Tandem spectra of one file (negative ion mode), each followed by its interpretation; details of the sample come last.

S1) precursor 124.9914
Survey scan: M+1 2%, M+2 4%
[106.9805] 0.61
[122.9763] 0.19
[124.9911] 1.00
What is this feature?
C2H5O4S-; most likely C2H6O4S as [M-H]-. No structure assigned. It comes off at 0.4 min.
Assigned peaks: 106.9805 = C2H3O3S- (H2O lost) | 124.9911 = C2H5O4S- (precursor)
Chance of each structure for C2H6O4S [M-H]-: 50% Isethionic acid, O=S(=O)(O)CCO | 5% 1-hydroxyethane-1-sulfonic acid, CC(O)S(=O)(=O)O | 45% other

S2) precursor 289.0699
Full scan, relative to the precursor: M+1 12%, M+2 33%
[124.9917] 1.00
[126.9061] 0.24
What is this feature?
Ion formula probably C9H18ClO8-. Another ion of the same compound would help confirm this. Some main peaks are unassigned, so the spectrum may be mixed. It comes off at 0.4 min.

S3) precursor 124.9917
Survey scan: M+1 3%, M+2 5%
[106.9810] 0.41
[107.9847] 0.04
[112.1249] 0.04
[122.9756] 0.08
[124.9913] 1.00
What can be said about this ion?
[M-H]- of C2H6O4S, probably Isethionic acid, O=S(=O)(O)CCO. It comes off at 0.5 min.
Assigned peaks: 106.9810 = C2H3O3S- (H2O lost) | 124.9913 = C2H5O4S- (precursor)
Chance of each structure for C2H6O4S [M-H]-: 73% Isethionic acid, O=S(=O)(O)CCO | 27% other

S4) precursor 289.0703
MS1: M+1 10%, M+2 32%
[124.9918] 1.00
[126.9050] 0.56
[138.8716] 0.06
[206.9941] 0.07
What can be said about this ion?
Ion formula C9H18ClO8-; adduct and structure open. Another ion of the same compound would help confirm this. Some main peaks are unassigned, so the spectrum may be mixed. It comes off at 0.5 min.

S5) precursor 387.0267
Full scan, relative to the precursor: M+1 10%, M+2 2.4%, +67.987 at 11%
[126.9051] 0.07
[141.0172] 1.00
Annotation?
Likely salt cluster ion: C10H15O10Na4-. It comes off at 0.5 min.

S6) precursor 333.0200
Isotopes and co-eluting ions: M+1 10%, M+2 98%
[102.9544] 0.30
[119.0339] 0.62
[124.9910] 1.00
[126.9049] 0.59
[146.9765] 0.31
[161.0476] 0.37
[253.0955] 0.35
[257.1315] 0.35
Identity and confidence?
Ion formula probably C9H18BrO8-. A better scan would help confirm this. Some main peaks are unassigned, so the spectrum may be mixed. It comes off at 0.5 min.

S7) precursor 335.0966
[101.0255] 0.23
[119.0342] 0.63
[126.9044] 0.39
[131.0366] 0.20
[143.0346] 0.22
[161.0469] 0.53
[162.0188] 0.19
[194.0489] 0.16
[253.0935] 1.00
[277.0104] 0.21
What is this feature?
Ion formula C11H20NaO10-; adduct and structure open. Another ion of the same compound would help confirm this. The spectrum may be mixed. It comes off at 0.5 min.

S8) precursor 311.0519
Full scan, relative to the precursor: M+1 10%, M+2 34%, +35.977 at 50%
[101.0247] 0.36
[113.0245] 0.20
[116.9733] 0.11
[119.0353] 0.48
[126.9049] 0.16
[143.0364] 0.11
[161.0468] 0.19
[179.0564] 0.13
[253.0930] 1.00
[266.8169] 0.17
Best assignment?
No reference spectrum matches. No confident formula. It comes off at 0.5 min.

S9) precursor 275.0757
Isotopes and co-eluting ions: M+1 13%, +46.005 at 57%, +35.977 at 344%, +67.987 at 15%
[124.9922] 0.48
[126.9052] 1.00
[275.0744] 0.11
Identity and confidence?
Ion formula C9H16NaO8-; adduct and structure open. Another ion of the same compound would help confirm this. Some main peaks are unassigned, so the spectrum may be mixed. It comes off at 0.6 min.

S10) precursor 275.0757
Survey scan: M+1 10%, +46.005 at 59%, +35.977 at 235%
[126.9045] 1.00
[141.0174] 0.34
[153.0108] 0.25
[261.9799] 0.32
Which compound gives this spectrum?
Ion formula C9H16NaO8-; adduct and structure open. Another ion of the same compound would help confirm this. Some main peaks are unassigned, so the spectrum may be mixed. It comes off at 0.6 min.

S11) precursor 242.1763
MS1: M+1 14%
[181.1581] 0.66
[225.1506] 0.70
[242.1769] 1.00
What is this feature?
C13H24NO3-; most likely C13H25NO3 as [M-H]-. No structure assigned. Likely class: Fatty Acyls. It comes off at 4.8 min.
Assigned peaks: 225.1506 = C13H21O3- (NH3 lost) | 242.1769 = C13H24NO3- (precursor)
Chance of each structure for C13H25NO3 [M-H]-: 17% 13-amino-13-oxotridecanoic acid, NC(=O)CCCCCCCCCCCC(=O)O (in silico) | 83% other

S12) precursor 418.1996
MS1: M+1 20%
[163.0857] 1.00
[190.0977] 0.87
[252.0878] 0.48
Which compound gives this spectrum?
Ion formula probably C22H24N7O2-. A better scan would help confirm this. It comes off at 5.2 min.
Assigned peaks: 163.0857 = C7H9N5-•

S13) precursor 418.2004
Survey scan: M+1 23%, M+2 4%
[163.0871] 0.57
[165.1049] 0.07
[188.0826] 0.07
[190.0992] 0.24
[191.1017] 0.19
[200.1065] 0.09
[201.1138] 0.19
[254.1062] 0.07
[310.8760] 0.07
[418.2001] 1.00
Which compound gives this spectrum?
Ion formula probably C22H24N7O2-. A better scan would help confirm this. It comes off at 5.4 min.
Assigned peaks: 163.0871 = C9H11N2O- | 188.0826 = C10H10N3O- | 190.0992 = C10H12N3O- | 200.1065 = C11H12N4-• | 201.1138 = C11H13N4- | 254.1062 = C15H14N2O2-• | 418.2001 = C22H24N7O2- (precursor)
Chance of each structure for C22H25N7O2 [M-H]-: 24% Cn1cc(-c2[nH]c3cc(NC(=O)C(N)C4CCCCC4)cc4c3c2C=NNC4=O)cn1 | 3% Cc1n[nH]c(C)c1Cc1c(C(=O)N2CCC(c3ccnc4ccnn34)CC2)noc1C | 73% other

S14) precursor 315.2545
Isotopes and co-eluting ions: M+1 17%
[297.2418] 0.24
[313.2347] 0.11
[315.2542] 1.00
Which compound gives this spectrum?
Ion formula C18H35O4-; adduct and structure open. A better scan would help confirm this. It comes off at 6.4 min.

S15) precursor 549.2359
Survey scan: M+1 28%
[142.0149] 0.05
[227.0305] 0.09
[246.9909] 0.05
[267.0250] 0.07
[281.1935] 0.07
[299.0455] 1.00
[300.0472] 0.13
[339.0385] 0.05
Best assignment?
Likely the lipid SQMG 14:0 (C23H44O11S, [M+Na-2H]-). Another ion of the same compound would help confirm this. It comes off at 6.6 min.
Assigned peaks: 281.1935 = C17H29OS- | 299.0455 = C9H15O9S- | 339.0385 = C11H15O10S-

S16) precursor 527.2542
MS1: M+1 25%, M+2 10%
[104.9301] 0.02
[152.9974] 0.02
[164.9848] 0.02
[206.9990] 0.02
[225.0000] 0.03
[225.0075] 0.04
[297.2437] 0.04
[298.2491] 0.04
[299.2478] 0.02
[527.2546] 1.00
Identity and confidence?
Ion formula probably C23H43O11S-. A better scan would help confirm this. It comes off at 6.6 min.

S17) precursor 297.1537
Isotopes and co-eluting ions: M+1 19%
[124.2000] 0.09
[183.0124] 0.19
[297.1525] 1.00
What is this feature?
C16H25O3S-; most likely C16H26O3S as [M-H]-. No structure assigned. A better scan would help confirm this. It comes off at 6.6 min.
Assigned peaks: 183.0124 = C8H7O3S- | 297.1525 = C16H25O3S- (precursor)
Chance of each structure for C16H26O3S [M-H]-: 17% 4-decan-3-ylbenzenesulfonic acid, CCCCCCCC(CC)c1ccc(S(=O)(=O)O)cc1 | 6% 4-decan-2-ylbenzenesulfonic acid, CCCCCCCCC(C)c1ccc(S(=O)(=O)O)cc1 | 4% 4-decylbenzenesulfonic acid, CCCCCCCCCCc1ccc(S(=O)(=O)O)cc1 | 4% 4-decan-5-ylbenzenesulfonic acid, CCCCCC(CCCC)c1ccc(S(=O)(=O)O)cc1 | 3% C10-LAS, CCCCCCC(CCC)c1ccc(S(=O)(=O)O)cc1 | 66% other

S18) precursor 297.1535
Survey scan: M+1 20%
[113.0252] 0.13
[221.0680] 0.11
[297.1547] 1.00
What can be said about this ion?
Ion formula probably C16H25O3S-. A better scan would help confirm this. It comes off at 6.7 min.
Assigned peaks: 113.0252 = C5H5O3- | 297.1547 = C16H25O3S- (precursor)

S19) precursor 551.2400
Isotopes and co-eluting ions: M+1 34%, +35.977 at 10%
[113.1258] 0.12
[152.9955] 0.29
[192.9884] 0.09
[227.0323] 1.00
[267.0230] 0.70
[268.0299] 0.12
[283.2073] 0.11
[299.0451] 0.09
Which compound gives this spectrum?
Likely the lipid LPG 20:5 (C26H43O9P, [M+Na-2H]-). Another ion of the same compound would help confirm this. It comes off at 6.8 min.
Assigned peaks: 192.9884 = C3H7NaO6P- | 283.2073 = C20H27O-

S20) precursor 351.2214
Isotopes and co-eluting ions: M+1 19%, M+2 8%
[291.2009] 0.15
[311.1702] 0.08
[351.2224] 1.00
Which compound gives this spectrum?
Ion formula probably C17H35O5S-. It comes off at 6.9 min.
Assigned peaks: 291.2009 = C15H31O3S- (C2H4O2 lost) | 351.2224 = C17H35O5S- (precursor)

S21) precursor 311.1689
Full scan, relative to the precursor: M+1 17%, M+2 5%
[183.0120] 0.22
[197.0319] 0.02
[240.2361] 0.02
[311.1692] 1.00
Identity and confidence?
[M-H]- of C17H28O3S; probably C11-LAS, CCCCCCC(CCCC)c1ccc(S(=O)(=O)O)cc1 or a near isomer. Likely class: Benzene and substituted derivatives. It comes off at 6.9 min.
Assigned peaks: 183.0120 = C8H7O3S- | 311.1692 = C17H27O3S- (precursor)
Chance of each structure for C17H28O3S [M-H]-: 42% C11-LAS, CCCCCCC(CCCC)c1ccc(S(=O)(=O)O)cc1 | 13% 4-undecan-3-ylbenzenesulfonic acid, CCCCCCCCC(CC)c1ccc(S(=O)(=O)O)cc1 | 13% 4-undecylbenzenesulfonic acid, CCCCCCCCCCCc1ccc(S(=O)(=O)O)cc1 | 32% other

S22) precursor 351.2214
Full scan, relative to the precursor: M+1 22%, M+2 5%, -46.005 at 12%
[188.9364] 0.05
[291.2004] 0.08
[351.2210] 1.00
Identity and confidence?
Ion formula probably C17H35O5S-. It comes off at 6.9 min.
Assigned peaks: 291.2004 = C15H31O3S- (C2H4O2 lost) | 351.2210 = C17H35O5S- (precursor)

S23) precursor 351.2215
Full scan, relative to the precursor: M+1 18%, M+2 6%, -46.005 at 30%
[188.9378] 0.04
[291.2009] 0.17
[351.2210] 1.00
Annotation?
Ion formula probably C17H35O5S-. It comes off at 6.9 min.
Assigned peaks: 291.2009 = C15H31O3S- (C2H4O2 lost) | 351.2210 = C17H35O5S- (precursor)

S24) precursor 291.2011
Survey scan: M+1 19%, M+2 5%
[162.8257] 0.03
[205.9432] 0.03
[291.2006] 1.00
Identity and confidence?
Ion formula probably C15H31O3S-. Another ion of the same compound would help confirm this. It comes off at 6.9 min.

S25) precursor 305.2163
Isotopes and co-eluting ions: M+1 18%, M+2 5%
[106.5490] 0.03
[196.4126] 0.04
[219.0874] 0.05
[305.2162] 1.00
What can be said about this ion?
Ion formula probably C16H33O3S-. May be an in-source fragment. It comes off at 7.0 min.

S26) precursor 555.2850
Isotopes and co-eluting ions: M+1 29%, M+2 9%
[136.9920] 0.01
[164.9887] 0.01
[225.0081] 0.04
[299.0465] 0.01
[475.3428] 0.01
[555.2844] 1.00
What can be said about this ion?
A weak lead: SQMG 16:0, C25H48O11S, [M-H]-. It comes off at 7.0 min.
Assigned peaks: 136.9920 = C3H5O4S- | 225.0081 = C6H9O7S- | 555.2844 = C25H47O11S- (precursor)

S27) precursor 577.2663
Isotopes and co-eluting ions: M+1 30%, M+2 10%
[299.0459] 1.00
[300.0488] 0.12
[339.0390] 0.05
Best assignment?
Ion formula C25H46NaO11S-; adduct and structure open. Another ion of the same compound would help confirm this. It comes off at 7.1 min.

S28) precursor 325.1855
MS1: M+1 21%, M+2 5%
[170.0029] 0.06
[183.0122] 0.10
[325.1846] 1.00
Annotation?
C18H29O3S-; most likely C18H30O3S as [M-H]-. No structure assigned. Likely class: Benzene and substituted derivatives. A better scan would help confirm this. It comes off at 7.1 min.
Assigned peaks: 183.0122 = C8H7O3S- | 325.1846 = C18H29O3S- (precursor)
Chance of each structure for C18H30O3S [M-H]-: 16% 4-dodecan-2-ylbenzenesulfonic acid, CCCCCCCCCCC(C)c1ccc(S(=O)(=O)O)cc1 | 11% 4-dodecan-3-ylbenzenesulfonic acid, CCCCCCCCCC(CC)c1ccc(S(=O)(=O)O)cc1 | 5% 4-dodecan-4-ylbenzenesulfonic acid, CCCCCCCCC(CCC)c1ccc(S(=O)(=O)O)cc1 | 3% 4-dodecan-5-ylbenzenesulfonic acid, CCCCCCCC(CCCC)c1ccc(S(=O)(=O)O)cc1 | 65% other

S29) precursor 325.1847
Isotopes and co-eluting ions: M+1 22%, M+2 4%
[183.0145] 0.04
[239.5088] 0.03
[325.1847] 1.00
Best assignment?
Ion formula C18H29O3S-; adduct and structure open. A better scan would help confirm this. It comes off at 7.1 min.

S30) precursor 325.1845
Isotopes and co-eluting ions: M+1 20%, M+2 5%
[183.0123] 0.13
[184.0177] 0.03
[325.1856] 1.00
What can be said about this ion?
C18H29O3S-; most likely C18H30O3S as [M-H]-. No structure assigned. Likely class: Benzene and substituted derivatives. It comes off at 7.2 min.
Assigned peaks: 183.0123 = C8H7O3S- | 325.1856 = C18H29O3S- (precursor)
Chance of each structure for C18H30O3S [M-H]-: 17% 4-dodecan-3-ylbenzenesulfonic acid, CCCCCCCCCC(CC)c1ccc(S(=O)(=O)O)cc1 | 12% 4-dodecan-6-ylbenzenesulfonic acid, CCCCCCC(CCCCC)c1ccc(S(=O)(=O)O)cc1 | 6% 4-dodecan-2-ylbenzenesulfonic acid, CCCCCCCCCCC(C)c1ccc(S(=O)(=O)O)cc1 | 5% Dodecylbenzenesulfonic acid, CCCCCCCCCCCCc1ccc(S(=O)(=O)O)cc1 | 60% other

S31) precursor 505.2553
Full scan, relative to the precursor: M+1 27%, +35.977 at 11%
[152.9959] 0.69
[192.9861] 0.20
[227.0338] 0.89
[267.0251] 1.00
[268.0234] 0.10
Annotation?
C22H43NaO9P-; most likely C22H45O9P as [M+Na-2H]-. No structure assigned. Likely class: Glycerophospholipids. Another ion of the same compound would help confirm this. It comes off at 7.2 min.
Assigned peaks: 267.0251 = C6H13NaO8P-

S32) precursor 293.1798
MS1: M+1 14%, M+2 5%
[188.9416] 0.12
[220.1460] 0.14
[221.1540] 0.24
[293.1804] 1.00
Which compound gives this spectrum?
Ion formula C14H29O4S-; adduct and structure open. A better scan would help confirm this. It comes off at 7.2 min.

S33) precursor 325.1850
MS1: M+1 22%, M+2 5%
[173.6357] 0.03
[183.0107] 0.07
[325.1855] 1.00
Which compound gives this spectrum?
Ion formula C18H29O3S-; adduct and structure open. A better scan would help confirm this. It comes off at 7.2 min.

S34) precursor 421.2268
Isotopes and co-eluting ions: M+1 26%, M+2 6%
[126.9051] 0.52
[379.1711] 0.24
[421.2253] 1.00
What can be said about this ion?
Ion formula probably C20H37O7S-. A better scan would help confirm this. It comes off at 7.2 min.

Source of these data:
Sample origin: Asparagopsis taxiformis
Instrument: Bruker timsTOF
Preparation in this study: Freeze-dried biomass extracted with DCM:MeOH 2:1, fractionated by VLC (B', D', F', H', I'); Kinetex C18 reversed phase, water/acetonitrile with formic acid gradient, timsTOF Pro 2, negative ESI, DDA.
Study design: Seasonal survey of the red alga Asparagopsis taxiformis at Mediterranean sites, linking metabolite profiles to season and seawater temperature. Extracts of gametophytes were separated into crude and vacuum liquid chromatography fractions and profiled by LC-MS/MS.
Time: Winter
Sampling year: 2021
Material: gametophyte thalli
Title: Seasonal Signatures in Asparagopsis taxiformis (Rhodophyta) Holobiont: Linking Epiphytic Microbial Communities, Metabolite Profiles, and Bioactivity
